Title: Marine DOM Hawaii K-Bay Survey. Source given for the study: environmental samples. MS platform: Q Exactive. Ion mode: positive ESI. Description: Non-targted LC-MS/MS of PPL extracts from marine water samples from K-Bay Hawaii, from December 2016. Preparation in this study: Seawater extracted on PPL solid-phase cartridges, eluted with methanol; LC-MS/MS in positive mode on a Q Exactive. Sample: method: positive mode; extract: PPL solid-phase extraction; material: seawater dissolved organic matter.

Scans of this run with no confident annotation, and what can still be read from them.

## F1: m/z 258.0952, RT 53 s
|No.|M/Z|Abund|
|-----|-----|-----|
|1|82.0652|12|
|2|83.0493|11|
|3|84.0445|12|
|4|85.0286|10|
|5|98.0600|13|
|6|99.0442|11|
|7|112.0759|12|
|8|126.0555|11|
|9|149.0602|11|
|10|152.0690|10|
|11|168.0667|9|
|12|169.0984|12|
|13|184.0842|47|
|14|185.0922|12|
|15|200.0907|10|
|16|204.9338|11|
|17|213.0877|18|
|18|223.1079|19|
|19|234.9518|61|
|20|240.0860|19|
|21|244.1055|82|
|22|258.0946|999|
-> Neutral losses: H2O to 240.0860.

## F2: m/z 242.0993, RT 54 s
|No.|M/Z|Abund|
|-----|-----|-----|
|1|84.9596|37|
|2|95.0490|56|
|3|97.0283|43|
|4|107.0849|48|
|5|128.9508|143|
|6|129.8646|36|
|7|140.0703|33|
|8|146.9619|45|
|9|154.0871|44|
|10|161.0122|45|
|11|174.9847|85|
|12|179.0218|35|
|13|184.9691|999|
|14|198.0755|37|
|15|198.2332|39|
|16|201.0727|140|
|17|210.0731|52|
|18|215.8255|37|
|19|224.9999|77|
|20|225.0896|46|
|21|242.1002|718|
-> Best ion formula, uncertain: C9H17NNaO5+. Another ion of the same compound would help confirm this. Some main peaks are unassigned, so the spectrum may be mixed.

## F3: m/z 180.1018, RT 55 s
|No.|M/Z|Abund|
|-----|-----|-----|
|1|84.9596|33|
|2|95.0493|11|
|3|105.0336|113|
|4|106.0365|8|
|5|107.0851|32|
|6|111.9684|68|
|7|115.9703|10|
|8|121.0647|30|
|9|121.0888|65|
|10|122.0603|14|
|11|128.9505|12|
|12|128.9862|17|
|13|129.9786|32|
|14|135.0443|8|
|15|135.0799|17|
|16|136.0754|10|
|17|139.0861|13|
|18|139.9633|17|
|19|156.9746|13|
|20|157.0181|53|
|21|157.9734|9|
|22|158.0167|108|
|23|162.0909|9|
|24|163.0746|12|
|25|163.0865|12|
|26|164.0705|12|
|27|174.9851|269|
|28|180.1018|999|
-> Fragments: 164.0705 C9H10NO2+, 135.0799 C9H11O+, 122.0603 C7H8NO+, 121.0647 C8H9O+, 107.0851 C8H11+, 105.0336 C7H5O+. Ion C10H14NO2+, likely [M+H]+ of C10H13NO2; structure open.

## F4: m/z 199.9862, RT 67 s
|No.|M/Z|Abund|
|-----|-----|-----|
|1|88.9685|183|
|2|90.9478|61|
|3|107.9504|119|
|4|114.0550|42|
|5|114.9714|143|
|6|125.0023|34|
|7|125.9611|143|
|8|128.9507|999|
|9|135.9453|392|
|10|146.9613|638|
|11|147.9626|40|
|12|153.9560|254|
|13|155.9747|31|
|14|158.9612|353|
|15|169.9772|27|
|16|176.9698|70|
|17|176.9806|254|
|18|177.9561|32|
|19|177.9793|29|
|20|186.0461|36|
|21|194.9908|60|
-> Reads as inorganic or metal-containing ion.

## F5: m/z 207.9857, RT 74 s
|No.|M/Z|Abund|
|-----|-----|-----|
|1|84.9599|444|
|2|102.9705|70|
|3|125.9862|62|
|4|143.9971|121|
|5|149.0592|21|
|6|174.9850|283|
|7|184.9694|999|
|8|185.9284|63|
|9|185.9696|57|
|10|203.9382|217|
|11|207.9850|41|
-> Reads as inorganic or metal-containing ion.

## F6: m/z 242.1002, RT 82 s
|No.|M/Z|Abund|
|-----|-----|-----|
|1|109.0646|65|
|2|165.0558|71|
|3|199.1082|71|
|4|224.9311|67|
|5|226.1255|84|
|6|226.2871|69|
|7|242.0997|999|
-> Best ion formula, uncertain: C9H17NNaO5+. This scan alone may not settle the call.

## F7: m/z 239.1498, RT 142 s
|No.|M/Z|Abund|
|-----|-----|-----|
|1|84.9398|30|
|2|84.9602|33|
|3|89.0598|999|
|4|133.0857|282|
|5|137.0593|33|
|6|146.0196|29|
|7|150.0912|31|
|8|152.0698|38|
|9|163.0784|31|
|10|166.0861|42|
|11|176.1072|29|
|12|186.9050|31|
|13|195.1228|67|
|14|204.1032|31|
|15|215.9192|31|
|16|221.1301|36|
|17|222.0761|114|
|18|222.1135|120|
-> Likely pentaethylene glycol, OCCOCCOCCOCCOCCO (C10H22O6, [M+H]+). This scan alone may not settle the call.
Possible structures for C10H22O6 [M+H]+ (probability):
pentaethylene glycol, OCCOCCOCCOCCOCCO: 78%
not listed: 22%

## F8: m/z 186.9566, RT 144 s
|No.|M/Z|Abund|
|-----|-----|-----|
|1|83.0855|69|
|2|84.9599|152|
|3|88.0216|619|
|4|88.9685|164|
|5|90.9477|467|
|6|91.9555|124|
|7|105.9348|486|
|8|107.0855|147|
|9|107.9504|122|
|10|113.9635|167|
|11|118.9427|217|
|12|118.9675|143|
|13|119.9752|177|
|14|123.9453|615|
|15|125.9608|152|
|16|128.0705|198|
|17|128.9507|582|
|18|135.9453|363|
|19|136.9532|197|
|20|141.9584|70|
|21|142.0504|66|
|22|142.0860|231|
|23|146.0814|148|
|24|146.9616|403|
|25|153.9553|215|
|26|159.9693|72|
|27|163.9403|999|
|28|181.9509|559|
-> Reads as inorganic or metal-containing ion.

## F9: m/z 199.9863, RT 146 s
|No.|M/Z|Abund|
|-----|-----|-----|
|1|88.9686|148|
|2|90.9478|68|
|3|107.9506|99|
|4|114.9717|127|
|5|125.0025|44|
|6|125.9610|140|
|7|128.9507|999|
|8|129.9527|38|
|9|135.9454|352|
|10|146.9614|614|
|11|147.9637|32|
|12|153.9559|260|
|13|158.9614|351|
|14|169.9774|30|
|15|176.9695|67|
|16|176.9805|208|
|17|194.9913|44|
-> Reads as inorganic or metal-containing ion.

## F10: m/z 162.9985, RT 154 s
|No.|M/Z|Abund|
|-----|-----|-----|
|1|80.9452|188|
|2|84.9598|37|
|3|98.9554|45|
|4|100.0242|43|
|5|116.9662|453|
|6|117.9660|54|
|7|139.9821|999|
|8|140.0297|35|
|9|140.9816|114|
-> Reads as inorganic or metal-containing ion.

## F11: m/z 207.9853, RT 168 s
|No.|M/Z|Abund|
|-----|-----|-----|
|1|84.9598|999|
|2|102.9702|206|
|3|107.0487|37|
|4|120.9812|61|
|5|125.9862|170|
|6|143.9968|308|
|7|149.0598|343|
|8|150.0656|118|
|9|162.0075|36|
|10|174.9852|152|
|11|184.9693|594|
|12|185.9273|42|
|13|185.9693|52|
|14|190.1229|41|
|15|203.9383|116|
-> Reads as inorganic or metal-containing ion.

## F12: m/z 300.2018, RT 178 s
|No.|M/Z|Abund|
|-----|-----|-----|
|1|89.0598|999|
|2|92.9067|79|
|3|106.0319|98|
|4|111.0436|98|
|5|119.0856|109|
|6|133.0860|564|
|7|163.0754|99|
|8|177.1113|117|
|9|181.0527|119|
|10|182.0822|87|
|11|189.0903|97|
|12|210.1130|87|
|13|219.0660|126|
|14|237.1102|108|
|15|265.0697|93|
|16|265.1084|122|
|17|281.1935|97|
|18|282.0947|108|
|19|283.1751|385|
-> Neutral losses: NH3 to 283.1751. Likely Hexaethylene glycol, OCCOCCOCCOCCOCCOCCO (C12H26O7, [M+NH4]+). Likely class: Organooxygen compounds.
Possible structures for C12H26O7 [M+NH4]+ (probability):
Hexaethylene glycol, OCCOCCOCCOCCOCCOCCO: 89%
not listed: 11%

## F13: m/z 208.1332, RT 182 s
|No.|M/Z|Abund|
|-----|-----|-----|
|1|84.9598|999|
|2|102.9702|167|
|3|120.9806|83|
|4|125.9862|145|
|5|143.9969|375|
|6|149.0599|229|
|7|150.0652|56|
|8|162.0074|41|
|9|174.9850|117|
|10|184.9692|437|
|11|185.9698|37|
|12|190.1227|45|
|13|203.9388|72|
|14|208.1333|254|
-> Neutral losses: C3H9N to 149.0599. Best ion formula, uncertain: C12H18NO2+. Some main peaks are unassigned, so the spectrum may be mixed.

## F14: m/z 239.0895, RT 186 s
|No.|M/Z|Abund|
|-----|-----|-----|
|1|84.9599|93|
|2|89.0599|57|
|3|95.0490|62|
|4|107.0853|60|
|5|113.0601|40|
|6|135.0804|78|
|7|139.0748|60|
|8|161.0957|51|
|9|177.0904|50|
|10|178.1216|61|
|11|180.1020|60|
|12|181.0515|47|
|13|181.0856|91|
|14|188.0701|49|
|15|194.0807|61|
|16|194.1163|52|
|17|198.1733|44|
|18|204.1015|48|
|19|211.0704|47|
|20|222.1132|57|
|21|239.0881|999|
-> Best ion formula, uncertain: C10H16NaO5+. Another ion of the same compound would help confirm this.

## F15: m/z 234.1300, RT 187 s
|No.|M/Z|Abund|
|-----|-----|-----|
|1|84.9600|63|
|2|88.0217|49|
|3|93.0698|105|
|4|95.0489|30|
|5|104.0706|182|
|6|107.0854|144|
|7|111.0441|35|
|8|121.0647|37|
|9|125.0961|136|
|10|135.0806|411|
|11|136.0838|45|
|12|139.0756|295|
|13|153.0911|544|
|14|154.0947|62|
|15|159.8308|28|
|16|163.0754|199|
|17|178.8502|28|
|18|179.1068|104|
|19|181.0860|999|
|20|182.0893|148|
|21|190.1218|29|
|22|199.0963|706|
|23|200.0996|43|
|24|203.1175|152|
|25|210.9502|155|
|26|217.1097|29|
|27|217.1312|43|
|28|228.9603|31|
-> No confident match or formula.

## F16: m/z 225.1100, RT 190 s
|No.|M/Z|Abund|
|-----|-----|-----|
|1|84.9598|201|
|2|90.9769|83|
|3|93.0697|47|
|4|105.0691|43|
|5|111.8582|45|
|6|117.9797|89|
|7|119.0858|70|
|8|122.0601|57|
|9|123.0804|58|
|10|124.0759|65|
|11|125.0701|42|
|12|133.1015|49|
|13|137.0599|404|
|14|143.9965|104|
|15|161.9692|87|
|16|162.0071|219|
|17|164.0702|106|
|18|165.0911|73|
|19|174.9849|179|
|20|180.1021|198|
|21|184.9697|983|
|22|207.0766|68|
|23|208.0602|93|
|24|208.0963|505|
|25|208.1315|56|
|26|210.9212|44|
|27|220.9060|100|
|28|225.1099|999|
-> Unknown.

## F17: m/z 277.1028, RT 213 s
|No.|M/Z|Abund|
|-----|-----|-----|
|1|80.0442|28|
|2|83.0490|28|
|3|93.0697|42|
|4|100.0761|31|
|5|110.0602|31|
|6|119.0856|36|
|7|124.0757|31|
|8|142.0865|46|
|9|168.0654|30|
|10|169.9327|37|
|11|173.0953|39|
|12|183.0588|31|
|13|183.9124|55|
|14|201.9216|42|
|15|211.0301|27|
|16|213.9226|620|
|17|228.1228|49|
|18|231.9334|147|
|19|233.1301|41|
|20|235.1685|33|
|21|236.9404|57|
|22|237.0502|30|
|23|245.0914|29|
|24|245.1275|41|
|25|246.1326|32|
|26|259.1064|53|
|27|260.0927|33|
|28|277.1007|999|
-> No confident match or formula.

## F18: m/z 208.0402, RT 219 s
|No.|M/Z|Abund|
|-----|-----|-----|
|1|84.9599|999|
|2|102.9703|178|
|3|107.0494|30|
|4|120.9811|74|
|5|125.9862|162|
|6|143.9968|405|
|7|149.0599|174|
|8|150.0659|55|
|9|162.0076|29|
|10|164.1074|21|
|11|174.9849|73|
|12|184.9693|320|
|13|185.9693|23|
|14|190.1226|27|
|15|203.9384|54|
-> Likely calcium adduct ion: CaC7H10N3O2+.

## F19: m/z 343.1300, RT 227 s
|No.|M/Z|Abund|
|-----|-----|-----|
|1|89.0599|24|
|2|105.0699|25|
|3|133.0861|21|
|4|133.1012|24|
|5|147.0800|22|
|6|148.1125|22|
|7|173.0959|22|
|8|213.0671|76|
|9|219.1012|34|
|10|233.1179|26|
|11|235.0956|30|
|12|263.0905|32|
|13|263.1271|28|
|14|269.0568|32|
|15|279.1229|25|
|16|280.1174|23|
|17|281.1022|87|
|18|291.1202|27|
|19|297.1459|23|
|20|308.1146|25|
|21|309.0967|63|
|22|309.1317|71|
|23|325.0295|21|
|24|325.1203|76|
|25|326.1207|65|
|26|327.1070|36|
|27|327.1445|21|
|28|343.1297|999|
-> Neutral losses: H2O to 325.1203.
